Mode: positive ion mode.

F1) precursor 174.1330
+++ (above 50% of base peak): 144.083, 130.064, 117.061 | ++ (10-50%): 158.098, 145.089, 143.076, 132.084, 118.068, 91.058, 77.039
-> No formula scored well. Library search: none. RT 7.3 min.

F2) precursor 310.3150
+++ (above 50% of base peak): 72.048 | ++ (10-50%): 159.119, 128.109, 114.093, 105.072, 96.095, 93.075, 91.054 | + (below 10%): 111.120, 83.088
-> Low-mass fragments fit 91.054 C7H7+. No formula scored well. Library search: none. RT 11.8 min.

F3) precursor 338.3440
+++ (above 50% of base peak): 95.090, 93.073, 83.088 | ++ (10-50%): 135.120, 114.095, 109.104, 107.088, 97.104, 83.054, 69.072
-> Composition C22H44NO+; not identified further. Much of the strong signal is not assigned to this ion. RT 11.6 min.

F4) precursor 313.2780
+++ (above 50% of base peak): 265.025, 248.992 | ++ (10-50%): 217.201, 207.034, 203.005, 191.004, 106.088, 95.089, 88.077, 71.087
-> Best ion formula, uncertain: C19H37O3+. This spectrum alone may not be enough to confirm it. Much of the strong signal is not assigned to this ion. RT 9.4 min.

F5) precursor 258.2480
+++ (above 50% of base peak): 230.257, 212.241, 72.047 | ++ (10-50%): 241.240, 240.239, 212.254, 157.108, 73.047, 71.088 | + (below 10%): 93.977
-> Losses from the precursor: CH2O2 to 212.241. No formula scored well. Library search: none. RT 5.5 min.

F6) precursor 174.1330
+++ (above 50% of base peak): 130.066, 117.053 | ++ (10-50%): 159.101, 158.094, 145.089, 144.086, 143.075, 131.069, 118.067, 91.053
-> No formula scored well. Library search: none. RT 9.2 min.

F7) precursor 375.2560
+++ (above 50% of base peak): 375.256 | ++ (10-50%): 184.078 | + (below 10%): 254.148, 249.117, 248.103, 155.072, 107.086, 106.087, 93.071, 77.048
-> Best ion formula, uncertain: C23H35O4+. A better scan would help confirm this. RT 7.0 min.

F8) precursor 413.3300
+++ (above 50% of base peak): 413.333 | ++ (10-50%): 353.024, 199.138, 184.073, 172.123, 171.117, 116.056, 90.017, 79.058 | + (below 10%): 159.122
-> Low-mass fragments fit 171.117 C13H15+. No formula scored well. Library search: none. RT 10.0 min.

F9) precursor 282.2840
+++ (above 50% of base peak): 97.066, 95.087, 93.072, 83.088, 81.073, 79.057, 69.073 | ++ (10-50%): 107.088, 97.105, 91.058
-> No formula scored well. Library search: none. RT 9.4 min.

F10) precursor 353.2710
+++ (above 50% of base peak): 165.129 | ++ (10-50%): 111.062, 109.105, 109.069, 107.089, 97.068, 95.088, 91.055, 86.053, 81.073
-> Composition C21H37O4+; not identified further. Much of the strong signal is not assigned to this ion. RT 9.4 min.

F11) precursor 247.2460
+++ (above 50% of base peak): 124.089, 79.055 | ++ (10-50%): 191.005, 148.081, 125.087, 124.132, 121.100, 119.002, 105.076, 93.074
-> No formula scored well. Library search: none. RT 9.4 min.

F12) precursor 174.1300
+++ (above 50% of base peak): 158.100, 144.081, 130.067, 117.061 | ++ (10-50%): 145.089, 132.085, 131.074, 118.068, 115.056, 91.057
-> Best ion formula, uncertain: C12H16N+. A better scan would help confirm this. Much of the strong signal is not assigned to this ion. RT 5.8 min.

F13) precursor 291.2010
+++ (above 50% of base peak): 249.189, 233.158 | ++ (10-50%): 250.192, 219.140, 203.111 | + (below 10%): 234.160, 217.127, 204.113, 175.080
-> Losses from the precursor: C2H2O to 249.189. Candidate ion formulas, none certain: C15H31O3S+, score 0.54. The first would be C15H30O3S as [M+H]+. Assuming C15H31O3S+: peaks explained: 249.189 C13H29O2S+, 233.158 C12H25O2S+, 217.127 C11H21O2S+, 203.111 C10H19O2S+, 175.080 C8H15O2S+. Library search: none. RT 4.9 min.

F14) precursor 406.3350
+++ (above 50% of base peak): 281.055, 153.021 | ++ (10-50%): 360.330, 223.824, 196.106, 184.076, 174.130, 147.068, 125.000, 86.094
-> Best ion formula, uncertain: C25H44NO3+. RT 11.3 min.

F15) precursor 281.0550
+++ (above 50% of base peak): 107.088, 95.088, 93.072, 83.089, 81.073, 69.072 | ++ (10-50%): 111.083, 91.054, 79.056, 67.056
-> Low-mass fragments fit 91.054 C7H7+. No formula scored well. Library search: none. RT 9.4 min.

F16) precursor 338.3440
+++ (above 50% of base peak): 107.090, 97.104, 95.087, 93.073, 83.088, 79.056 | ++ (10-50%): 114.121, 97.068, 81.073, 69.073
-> Composition C22H44NO+; not identified further. Much of the strong signal is not assigned to this ion. RT 12.0 min.

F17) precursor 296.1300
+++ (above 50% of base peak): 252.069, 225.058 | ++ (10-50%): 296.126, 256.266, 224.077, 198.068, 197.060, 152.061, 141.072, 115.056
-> Best ion formula, uncertain: C18H18NO3+. Much of the strong signal is not assigned to this ion. RT 9.0 min.

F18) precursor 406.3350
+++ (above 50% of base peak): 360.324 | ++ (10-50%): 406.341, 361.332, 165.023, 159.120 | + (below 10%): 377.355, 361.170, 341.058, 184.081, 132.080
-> Best ion formula, uncertain: C25H44NO3+. RT 10.9 min.

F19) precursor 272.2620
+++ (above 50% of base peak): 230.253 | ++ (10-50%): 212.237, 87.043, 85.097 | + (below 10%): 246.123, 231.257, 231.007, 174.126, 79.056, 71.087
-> Composition C16H34NO2+; not identified further. A better scan would help confirm this. Much of the strong signal is not assigned to this ion. RT 5.6 min.

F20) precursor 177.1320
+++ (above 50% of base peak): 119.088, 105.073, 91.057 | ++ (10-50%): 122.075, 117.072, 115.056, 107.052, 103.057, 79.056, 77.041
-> No formula scored well. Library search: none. RT 9.5 min.

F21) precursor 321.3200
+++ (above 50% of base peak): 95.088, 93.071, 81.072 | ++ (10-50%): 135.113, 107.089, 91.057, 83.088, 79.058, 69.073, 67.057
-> Low-mass fragments fit 93.071 C7H9+. No formula scored well. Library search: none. RT 10.7 min.

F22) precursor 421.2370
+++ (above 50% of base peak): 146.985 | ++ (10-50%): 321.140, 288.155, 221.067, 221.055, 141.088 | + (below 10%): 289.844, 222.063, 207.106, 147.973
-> [M+Na]+ of C18H39O7P, probably Tri(butoxyethyl)phosphate, CCCCOCCOP(=O)(OCCOCCCC)OCCOCCCC. RT 5.9 min.

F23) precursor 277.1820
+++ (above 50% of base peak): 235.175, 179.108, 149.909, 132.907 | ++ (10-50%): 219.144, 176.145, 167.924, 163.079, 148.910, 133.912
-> Best ion formula, uncertain: C17H25O3+. Much of the strong signal is not assigned to this ion. RT 6.1 min.

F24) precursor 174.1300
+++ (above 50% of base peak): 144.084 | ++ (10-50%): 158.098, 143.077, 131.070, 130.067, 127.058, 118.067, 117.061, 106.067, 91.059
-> Losses from the precursor: C4H8 to 118.067, C5H8 to 106.067. No formula scored well. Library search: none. RT 7.3 min.

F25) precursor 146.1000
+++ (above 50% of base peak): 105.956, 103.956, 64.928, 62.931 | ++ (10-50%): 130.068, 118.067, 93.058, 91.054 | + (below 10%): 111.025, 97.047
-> Losses from the precursor: C2H4 to 118.067. No formula scored well. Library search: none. RT 5.7 min.

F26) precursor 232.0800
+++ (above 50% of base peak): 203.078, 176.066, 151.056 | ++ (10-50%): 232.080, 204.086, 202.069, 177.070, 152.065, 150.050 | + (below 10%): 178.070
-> Losses from the precursor: CH2O to 202.069. Candidate ion formulas, none certain: C13H14NOS+, score 0.30. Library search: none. RT 9.6 min.

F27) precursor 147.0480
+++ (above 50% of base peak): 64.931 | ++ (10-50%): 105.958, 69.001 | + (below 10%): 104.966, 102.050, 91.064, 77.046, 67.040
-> Reads as inorganic or metal-containing ion. A better scan would help confirm this. Estimated probability 0.78. RT 6.2 min.

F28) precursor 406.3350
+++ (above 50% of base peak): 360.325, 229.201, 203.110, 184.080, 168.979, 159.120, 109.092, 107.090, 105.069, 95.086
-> Composition C25H44NO3+; not identified further. Much of the strong signal is not assigned to this ion. RT 12.0 min.

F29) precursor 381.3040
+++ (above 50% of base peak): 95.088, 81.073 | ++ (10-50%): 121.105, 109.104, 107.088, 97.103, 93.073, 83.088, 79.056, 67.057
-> Likely formula C23H40O4 ([M+H]+, ion C23H41O4+). Much of the strong signal is not assigned to this ion. RT 11.4 min.

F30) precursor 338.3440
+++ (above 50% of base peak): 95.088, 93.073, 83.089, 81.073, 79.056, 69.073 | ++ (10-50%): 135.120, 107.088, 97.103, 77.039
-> Composition C22H44NO+; not identified further. Much of the strong signal is not assigned to this ion. RT 10.8 min.

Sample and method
Instrument: Xevo G2 Q-Tof
Preparation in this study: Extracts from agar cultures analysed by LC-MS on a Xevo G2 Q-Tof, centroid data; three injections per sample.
Run type: medium control
Medium: LB
Data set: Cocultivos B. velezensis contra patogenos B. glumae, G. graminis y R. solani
Keywords: coculture
Repository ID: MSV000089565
